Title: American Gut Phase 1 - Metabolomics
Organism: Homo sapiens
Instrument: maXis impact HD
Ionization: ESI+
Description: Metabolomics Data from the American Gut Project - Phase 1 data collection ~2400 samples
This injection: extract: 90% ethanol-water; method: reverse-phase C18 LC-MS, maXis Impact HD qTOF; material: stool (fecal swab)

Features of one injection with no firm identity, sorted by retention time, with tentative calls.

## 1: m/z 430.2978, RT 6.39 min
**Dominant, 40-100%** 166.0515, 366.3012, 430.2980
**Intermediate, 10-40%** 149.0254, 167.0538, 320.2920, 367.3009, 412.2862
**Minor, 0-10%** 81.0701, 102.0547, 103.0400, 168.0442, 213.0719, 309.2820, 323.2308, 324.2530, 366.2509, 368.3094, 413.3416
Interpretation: Likely formula C23H43NO4S ([M+H]+, ion C23H44NO4S+).

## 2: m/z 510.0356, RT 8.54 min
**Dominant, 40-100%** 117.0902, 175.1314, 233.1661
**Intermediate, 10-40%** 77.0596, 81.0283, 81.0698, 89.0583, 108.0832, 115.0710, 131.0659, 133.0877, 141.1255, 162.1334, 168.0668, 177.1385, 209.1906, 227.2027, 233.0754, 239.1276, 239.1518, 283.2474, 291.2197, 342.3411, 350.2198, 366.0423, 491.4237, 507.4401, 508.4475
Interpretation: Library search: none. Formula: undetermined. By mass alone: 81.0698 C6H9+, 77.0596 C3H9O2+.

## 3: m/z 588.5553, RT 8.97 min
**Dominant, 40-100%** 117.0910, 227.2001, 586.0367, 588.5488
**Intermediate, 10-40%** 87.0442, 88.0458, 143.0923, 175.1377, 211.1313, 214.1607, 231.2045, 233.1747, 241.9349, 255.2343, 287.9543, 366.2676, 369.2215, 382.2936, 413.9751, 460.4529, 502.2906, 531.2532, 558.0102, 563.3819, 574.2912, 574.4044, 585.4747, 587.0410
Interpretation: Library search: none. Formula: undetermined. By mass alone: 117.0910 C6H13O2+, 87.0442 C4H7O2+.
